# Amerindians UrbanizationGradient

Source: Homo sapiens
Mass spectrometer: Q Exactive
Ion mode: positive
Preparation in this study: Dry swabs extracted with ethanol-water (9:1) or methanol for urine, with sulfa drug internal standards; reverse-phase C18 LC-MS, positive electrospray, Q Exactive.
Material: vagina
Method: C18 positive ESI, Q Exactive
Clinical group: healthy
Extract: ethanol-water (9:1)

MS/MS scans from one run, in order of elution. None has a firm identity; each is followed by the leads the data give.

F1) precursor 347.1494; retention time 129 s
311.1251,6
299.0906,5 = C17H15O5+ (C2H8O lost)
293.1726,6
275.1056,12 = C19H15O2+ (H8O4 lost)
269.1172,6 = C17H17O3+ (C2H6O3 lost)
265.1438,5 = C15H21O4+ (C4H2O2 lost)
257.0953,6 = C19H13O+ (H10O5 lost)
253.0862,19 = C16H13O3+ (C3H10O3 lost)
251.1068,10 = C17H15O2+ (C2H8O4 lost)
225.0916,13 = C15H13O2+ (C4H10O4 lost)
211.0755,100 = C14H11O2+ (C5H12O4 lost)
149.0963,17 = C10H13O+ (C9H10O5 lost)
137.0598,15 = C8H9O2+
108.0525,6
107.0493,38 = C7H7O+
99.0442,6 = C5H7O2+
95.0492,5 = C6H7O+
85.0286,8 = C4H5O2+
Tentatively Oc1ccc2cc1-c1cc(ccc1O)CC(O)C(O)CC(O)C(O)C2 or a related isomer (C19H22O6, [M+H]+). Confidence 0.50.
Candidates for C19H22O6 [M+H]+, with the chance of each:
Oc1ccc2cc1-c1cc(ccc1O)CC(O)C(O)CC(O)C(O)C2: 35%
Oc1ccc2cc1-c1cc(ccc1O)CC(O)C(O)C(O)CC(O)C2: 10%
something else: 55%

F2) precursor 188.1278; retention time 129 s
170.1177,100 = C9H16NO2+ (H2O lost)
153.0912,25 = C9H13O2+ (H2O + NH3 lost)
152.1069,7 = C9H14NO+ (2 H2O lost)
142.1228,18 = C8H16NO+ (CH2O2 lost)
141.0911,7 = C8H13O2+ (CH5NO lost)
135.0805,28
125.0962,44
124.1122,14 = C8H14N+ (CH2O2 + H2O lost)
123.0805,16
107.0857,39 = C8H11+ (CH7NO3 lost)
97.1013,29 = C7H13+ (C2H5NO3 lost)
95.0856,8 = C7H11+ (C2H7NO3 lost)
93.0700,9 = C7H9+ (C2H9NO3 lost)
83.0857,21 = C6H11+ (C3H7NO3 lost)
81.0701,12 = C6H9+ (C3H9NO3 lost)
79.0545,11 = C6H7+ (C3H11NO3 lost)
67.0546,7 = C5H7+ (C4H11NO3 lost)
55.0548,9 = C4H7+ (C5H11NO3 lost)
[M+H]+ of C9H17NO3; best candidate, uncertain: 9-amino-9-oxononanoic acid, NC(=O)CCCCCCCC(=O)O. Class: Fatty Acyls. Confidence 0.51.
Candidates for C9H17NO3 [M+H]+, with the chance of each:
9-amino-9-oxononanoic acid, NC(=O)CCCCCCCC(=O)O: 51%
8-amino-7-oxononanoic acid, CC(N)C(=O)CCCCCC(=O)O: 7%
8-amino-2-methyl-8-oxooctanoic acid, CC(CCCCCC(N)=O)C(=O)O: 5%
something else: 37%

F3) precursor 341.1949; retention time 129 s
341.1942,100 = C16H30NaO6+ precursor
323.1850,5 = C16H28NaO5+ (H2O lost)
323.1470,6
294.1815,5
276.1712,3
267.1559,5 = C13H24NaO4+ (C3H6O2 lost)
167.1066,3 = C10H15O2+ (C6H15NaO4 lost)
165.0910,4 = C10H13O2+ (C6H17NaO4 lost)
153.0916,4 = C9H13O2+ (C7H17NaO4 lost)
135.0802,4
123.0807,4
121.1011,4
111.0805,4 = C7H11O+
109.0648,7 = C7H9O+
99.0441,8 = C5H7O2+
97.0651,4 = C6H9O+
95.0493,8 = C6H7O+
87.0442,5 = C4H7O2+
Ion C16H30NaO6+, likely [M+Na]+ of C16H30O6; structure open. Confidence 0.76.

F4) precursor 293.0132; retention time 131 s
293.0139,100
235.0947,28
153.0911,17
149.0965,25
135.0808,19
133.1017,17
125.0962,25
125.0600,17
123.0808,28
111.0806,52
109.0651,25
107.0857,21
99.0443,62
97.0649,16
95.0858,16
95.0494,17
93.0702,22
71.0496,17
Composition C9H10N4NaO2S2+; not identified further. This ion alone may not settle the call.

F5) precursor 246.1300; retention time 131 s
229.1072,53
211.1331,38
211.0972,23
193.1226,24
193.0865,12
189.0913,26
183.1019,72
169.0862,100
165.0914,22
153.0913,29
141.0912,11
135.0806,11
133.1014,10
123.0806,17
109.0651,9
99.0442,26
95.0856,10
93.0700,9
By mass alone: 95.0856 C7H11+, 93.0700 C7H9+.

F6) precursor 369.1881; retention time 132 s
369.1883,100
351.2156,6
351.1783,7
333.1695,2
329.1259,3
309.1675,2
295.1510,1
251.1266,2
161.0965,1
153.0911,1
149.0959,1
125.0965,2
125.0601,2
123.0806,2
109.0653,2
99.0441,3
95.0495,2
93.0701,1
Neutral losses: H2O to 351.1783, C2H4O2 to 309.1675. By mass alone: 125.0601 C7H9O2+, 109.0653 C7H9O+, 95.0495 C6H7O+, 93.0701 C7H9+.

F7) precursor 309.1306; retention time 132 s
309.1304,100 = C14H22NaO6+ precursor
291.1954,7
291.1584,11
291.1215,7 = C14H20NaO5+ (H2O lost)
267.1567,13
247.1315,9 = C13H20NaO3+ (CH2O3 lost)
163.1122,9 = C11H15O+ (C3H7NaO5 lost)
127.0755,7 = C7H11O2+ (C7H11NaO4 lost)
125.0963,8
123.1169,8 = C9H15+ (C5H7NaO6 lost)
123.0807,11
109.0650,13 = C7H9O+
107.0856,8 = C8H11+
99.0443,15 = C5H7O2+
95.0494,8 = C6H7O+
85.0649,10 = C5H9O+
81.0702,9 = C6H9+
71.0496,7 = C4H7O+
Ion C14H22NaO6+, likely [M+Na]+ of C14H22O6; structure open. Confidence 0.78.

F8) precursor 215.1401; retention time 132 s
215.1432,2
197.1300,3
172.1335,39 = C9H18NO2+ (HNCO lost)
155.1264,3
155.1072,3
154.1229,100 = C9H16NO+ (CH3NO2 lost)
137.0963,20 = C9H13O+ (CH6N2O2 lost)
136.1122,3
119.0857,5 = C9H11+ (CH8N2O3 lost)
111.1170,2
111.0806,3
109.1014,20 = C8H13+ (C2H6N2O3 lost)
95.0857,9 = C7H11+ (C3H8N2O3 lost)
93.0700,3
91.0544,2
69.0703,6 = C5H9+ (C5H10N2O3 lost)
67.0547,6 = C5H7+ (C5H12N2O3 lost)
56.0501,11 = C3H6N+ (C7H13NO3 lost)
Likely Dethiobiotin, CC1NC(=O)NC1CCCCCC(=O)O (C10H18N2O3, [M+H]+). Confidence 0.78.
Candidates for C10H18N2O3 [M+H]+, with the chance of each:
Dethiobiotin, CC1NC(=O)NC1CCCCCC(=O)O: 78%
something else: 22%
